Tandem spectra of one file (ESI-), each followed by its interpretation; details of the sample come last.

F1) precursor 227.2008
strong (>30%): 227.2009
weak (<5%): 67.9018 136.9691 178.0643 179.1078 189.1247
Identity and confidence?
Ion formula probably C14H27O2-. Observed at 963 s. Energy setting: 35.

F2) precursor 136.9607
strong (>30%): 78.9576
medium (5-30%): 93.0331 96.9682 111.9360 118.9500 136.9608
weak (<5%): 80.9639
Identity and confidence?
Reads as inorganic or metal-containing ion. The spectrum may be mixed. Observed at 970 s. Energy setting: 35.

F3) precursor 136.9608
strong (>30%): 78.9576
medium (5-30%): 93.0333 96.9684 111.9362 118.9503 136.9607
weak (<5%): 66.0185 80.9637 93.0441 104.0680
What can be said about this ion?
Reads as inorganic or metal-containing ion. The spectrum may be mixed. Observed at 1021 s. Energy setting: 35.

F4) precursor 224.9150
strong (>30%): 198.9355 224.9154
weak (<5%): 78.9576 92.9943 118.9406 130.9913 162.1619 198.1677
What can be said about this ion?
Reads as inorganic or metal-containing ion. Observed at 1038 s. Energy setting: 35.

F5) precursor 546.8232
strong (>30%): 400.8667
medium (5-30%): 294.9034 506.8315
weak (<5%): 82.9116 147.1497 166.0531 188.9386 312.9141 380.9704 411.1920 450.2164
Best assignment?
Reads as inorganic or metal-containing ion. Observed at 1071 s. Energy setting: 35.

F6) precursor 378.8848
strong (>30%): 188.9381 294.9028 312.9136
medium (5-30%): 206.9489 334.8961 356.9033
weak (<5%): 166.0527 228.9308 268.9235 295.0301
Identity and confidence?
Reads as inorganic or metal-containing ion. Observed at 1072 s. Energy setting: 35.

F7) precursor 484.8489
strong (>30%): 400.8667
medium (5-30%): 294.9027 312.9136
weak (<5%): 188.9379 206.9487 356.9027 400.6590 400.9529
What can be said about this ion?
Reads as inorganic or metal-containing ion. Observed at 1075 s. Energy setting: 35.

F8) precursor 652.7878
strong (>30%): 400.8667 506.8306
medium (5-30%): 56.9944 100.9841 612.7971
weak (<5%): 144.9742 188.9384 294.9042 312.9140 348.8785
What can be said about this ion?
Reads as inorganic or metal-containing ion. Observed at 1081 s. Energy setting: 35.

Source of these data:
Organism: Mus musculus
Acquired on: Thermo Q Exactive Orbitrap
Preparation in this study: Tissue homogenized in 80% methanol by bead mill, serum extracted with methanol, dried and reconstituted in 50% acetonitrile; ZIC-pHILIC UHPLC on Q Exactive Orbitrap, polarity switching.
Health: diabetic pregnancy (hyperglycemic)
Time: embryonic day 10
Genotype: Akita diabetic dam
Treatment: 13C-glucose infusion of dam for 3 hours
Material: fetal heart
Dataset: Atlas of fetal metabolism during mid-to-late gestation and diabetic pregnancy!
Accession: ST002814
